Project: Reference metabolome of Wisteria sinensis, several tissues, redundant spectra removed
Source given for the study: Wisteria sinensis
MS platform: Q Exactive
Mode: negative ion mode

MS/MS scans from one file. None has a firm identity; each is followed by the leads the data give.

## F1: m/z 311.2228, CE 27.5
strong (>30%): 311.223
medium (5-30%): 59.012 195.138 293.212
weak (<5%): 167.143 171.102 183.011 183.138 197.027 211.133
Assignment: Best ion formula, uncertain: C18H31O4-. The call may need more than this one scan.

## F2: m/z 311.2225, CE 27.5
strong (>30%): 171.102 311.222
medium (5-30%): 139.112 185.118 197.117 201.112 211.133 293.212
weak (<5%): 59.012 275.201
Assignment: Best ion formula, uncertain: C18H31O4-. The call may need more than this one scan.

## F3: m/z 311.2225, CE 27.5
strong (>30%): 293.212 [C18H29O3- loss of H2O] 311.223 [C18H31O4- precursor]
medium (5-30%): 59.013 171.102 [C9H15O3-] 197.117 211.133 [C12H19O3-]
weak (<5%): 113.096 129.091 139.112 181.122
Assignment: Best ion formula, uncertain: C18H31O4-. The call may need more than this one scan. (p = 0.83)

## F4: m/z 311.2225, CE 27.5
strong (>30%): 311.222 [C18H31O4- precursor]
medium (5-30%): 129.091 [C7H13O2-] 171.102 181.123 [C11H17O2-] 197.118 [C11H17O3-] 199.133 [C11H19O3-] 211.133 [C12H19O3-] 293.212 [C18H29O3- loss of H2O]
weak (<5%): 113.096 193.122
Assignment: Best ion formula, uncertain: C18H31O4-. The call may need more than this one scan. (p = 0.83)

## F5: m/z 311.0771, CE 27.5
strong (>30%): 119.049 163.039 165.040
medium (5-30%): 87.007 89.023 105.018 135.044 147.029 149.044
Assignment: Best ion formula, uncertain: C14H15O8-. The call may need more than this one scan.

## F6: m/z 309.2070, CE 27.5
strong (>30%): 171.102 [C9H15O3-] 197.118 [C11H17O3-] 291.197 [C18H27O3- loss of H2O] 309.207 [C18H29O4- precursor]
medium (5-30%): 59.013 71.049 111.080 137.096 185.118 [C10H17O3-] 251.165 [C15H23O3- loss of C3H6O]
Assignment: Best ion formula, uncertain: C18H29O4-. The call may need more than this one scan. (p = 0.65)

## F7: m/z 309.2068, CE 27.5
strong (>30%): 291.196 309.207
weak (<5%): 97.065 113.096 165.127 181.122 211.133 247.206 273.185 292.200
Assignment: Candidate ion formulas, none certain: C18H29O4- (score 0.96, explains 27%). Assuming C18H29O4-: peaks explained: 291.196 C18H27O3-, 273.185 C18H25O2-, 247.206 C17H27O-. Neutral losses: H2O to 291.196.

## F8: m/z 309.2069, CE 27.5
strong (>30%): 97.028 291.197 [C18H27O3- loss of H2O] 309.207 [C18H29O4- precursor]
medium (5-30%): 69.033 165.128 171.102 209.118 [C12H17O3-] 227.128 247.207 [C17H27O- loss of CH2O3] 292.200
Assignment: Best ion formula, uncertain: C18H29O4-. The call may need more than this one scan. (p = 0.63)

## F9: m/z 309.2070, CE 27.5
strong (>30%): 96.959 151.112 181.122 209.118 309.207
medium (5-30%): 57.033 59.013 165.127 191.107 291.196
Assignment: Best ion formula, uncertain: C18H29O4-. The call may need more than this one scan.

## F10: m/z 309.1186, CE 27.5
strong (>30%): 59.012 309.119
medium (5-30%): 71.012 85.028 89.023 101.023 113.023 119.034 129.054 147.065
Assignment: Neutral losses: C6H10O5 to 147.065, C6H12O6 to 129.054.

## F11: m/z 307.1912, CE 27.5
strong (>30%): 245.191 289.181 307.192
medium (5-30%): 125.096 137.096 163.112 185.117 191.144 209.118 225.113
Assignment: Candidate ion formulas, none certain: C18H27O4- (score 0.97, explains 30%). Assuming C18H27O4-: fragments: 289.181 C18H25O3-, 245.191 C17H25O-, 225.113 C12H17O4-, 209.118 C12H17O3-, 191.144 C13H19O-. Neutral losses: H2O to 289.181.

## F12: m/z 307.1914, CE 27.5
strong (>30%): 289.181 [C18H25O3- loss of H2O] 307.191 [C18H27O4- precursor]
medium (5-30%): 59.012 99.080 127.075 151.112 [C10H15O-] 245.191 [C17H25O- loss of CH2O3] 290.184
weak (<5%): 177.127 179.107
Assignment: Best ion formula, uncertain: C18H27O4-. The call may need more than this one scan. (p = 0.69)

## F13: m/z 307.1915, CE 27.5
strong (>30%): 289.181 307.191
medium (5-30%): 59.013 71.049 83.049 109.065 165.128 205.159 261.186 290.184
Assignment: Candidate ion formulas, none certain: C18H27O4- (score 0.96, explains 44%). Assuming C18H27O4-: fragments: 289.181 C18H25O3-, 261.186 C17H25O2-, 205.159 C14H21O-, 165.128 C11H17O-. Neutral losses: H2O to 289.181, CH2O2 to 261.186.

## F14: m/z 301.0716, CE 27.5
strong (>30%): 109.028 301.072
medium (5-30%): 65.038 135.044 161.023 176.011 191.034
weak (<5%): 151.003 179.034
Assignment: The ion is C16H13O6-.

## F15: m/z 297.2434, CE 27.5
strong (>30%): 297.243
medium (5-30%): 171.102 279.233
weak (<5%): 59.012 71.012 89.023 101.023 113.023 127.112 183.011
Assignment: C18H33O3-; most likely C18H34O3 as [M-H]-. No structure assigned.

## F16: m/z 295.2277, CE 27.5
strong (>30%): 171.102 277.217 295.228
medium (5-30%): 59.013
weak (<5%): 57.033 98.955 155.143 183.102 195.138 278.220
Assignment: Best ion formula, uncertain: C18H31O3-. The call may need more than this one scan.

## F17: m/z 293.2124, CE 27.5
strong (>30%): 293.212 [C18H29O3- precursor]
medium (5-30%): 185.118 [C10H17O3-]
weak (<5%): 57.033 71.068 97.065 125.096 141.127 149.096 197.118 [C11H17O3- loss of C7H12] 275.201 [C18H27O2- loss of H2O]
Assignment: Best ion formula, uncertain: C18H29O3-. The call may need more than this one scan. (p = 0.55)

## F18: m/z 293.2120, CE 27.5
strong (>30%): 235.170 [C15H23O2- loss of C3H6O] 275.202 [C18H27O2- loss of H2O] 293.212 [C18H29O3- precursor]
medium (5-30%): 223.170 [C14H23O2- loss of C4H6O]
weak (<5%): 57.033 59.012 71.049 113.096 236.173 276.205
Assignment: Best ion formula, uncertain: C18H29O3-. The call may need more than this one scan. (p = 0.66)

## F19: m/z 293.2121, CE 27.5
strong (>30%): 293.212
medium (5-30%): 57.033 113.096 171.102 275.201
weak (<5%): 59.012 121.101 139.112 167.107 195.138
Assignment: Best ion formula, uncertain: C18H29O3-. The call may need more than this one scan.

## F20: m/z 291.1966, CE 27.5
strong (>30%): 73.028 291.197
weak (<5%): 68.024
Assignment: C18H27O3-; most likely C18H28O3 as [M-H]-. No structure assigned.

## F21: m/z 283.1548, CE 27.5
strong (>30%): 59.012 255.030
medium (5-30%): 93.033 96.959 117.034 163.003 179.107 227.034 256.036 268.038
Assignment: Best ion formula, uncertain: C15H23O5-.

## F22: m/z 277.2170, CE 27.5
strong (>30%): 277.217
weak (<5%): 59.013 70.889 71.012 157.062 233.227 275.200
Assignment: Neutral losses: CO2 to 233.227.

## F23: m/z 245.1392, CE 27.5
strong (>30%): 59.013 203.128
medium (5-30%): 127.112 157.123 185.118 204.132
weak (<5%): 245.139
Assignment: Neutral losses: C2H2O to 203.128, C2H4O2 to 185.118.

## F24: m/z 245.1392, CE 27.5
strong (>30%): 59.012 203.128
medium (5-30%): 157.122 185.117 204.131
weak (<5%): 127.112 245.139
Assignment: Neutral losses: C2H2O to 203.128, C2H4O2 to 185.117.

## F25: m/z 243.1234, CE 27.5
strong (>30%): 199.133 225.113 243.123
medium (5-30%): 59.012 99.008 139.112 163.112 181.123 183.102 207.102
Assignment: Neutral losses: H2O to 225.113, 2 H2O to 207.102, CO2 to 199.133, C2H4O2 to 183.102.

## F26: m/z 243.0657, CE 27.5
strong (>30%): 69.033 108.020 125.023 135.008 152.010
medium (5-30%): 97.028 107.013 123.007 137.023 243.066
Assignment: Candidate ion formulas, none certain: C9H12ClN4O2- (score 0.11, explains 93%). Low-mass fragments fit 108.020 C4H2N3O-.

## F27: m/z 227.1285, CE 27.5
strong (>30%): 209.118 [C12H17O3- loss of H2O]
medium (5-30%): 83.049 163.112 [C11H15O- loss of CH2O2 + H2O] 210.121 227.128 [C12H19O4- precursor]
weak (<5%): 165.128 [C11H17O- loss of CH2O3]
Assignment: Best ion formula, uncertain: C12H19O4-. The call may need more than this one scan. (p = 0.65)

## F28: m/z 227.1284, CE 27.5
strong (>30%): 209.118
medium (5-30%): 83.049 210.121
weak (<5%): 163.112 165.128
Assignment: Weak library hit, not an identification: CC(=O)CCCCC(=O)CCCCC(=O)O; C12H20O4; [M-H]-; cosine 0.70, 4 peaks. Candidate ion formulas, none certain: C12H19O4- (score 0.94, explains 0%). Assuming C12H19O4-: main product ions: 209.118 C12H17O3-, 165.128 C11H17O-. Neutral losses: H2O to 209.118.

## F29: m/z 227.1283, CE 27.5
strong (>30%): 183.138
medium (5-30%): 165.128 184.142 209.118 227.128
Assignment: Neutral losses: H2O to 209.118, CO2 to 183.138.

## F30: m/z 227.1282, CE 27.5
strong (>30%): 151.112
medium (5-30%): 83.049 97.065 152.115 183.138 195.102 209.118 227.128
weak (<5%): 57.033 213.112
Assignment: Neutral losses: H2O to 209.118, CH4O to 195.102.

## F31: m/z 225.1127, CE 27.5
strong (>30%): 207.102 [C12H15O3- loss of H2O] 225.113 [C12H17O4- precursor]
medium (5-30%): 59.013 97.028 109.065 142.026 163.112 181.123 208.106
weak (<5%): 110.036
Assignment: Best ion formula, uncertain: C12H17O4-. The call may need more than this one scan. (p = 0.66)

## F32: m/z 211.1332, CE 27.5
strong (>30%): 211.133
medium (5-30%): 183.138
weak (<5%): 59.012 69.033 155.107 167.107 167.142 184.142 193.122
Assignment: Neutral losses: H2O to 193.122, CO to 183.138.

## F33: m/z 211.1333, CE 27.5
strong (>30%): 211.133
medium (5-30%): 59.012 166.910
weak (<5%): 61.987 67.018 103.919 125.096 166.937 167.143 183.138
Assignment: Neutral losses: CO to 183.138, CO2 to 167.143.

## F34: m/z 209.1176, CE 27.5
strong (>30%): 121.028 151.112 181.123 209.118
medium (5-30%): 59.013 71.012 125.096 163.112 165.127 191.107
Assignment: Best ion formula, uncertain: C12H17O3-. The call may need more than this one scan.
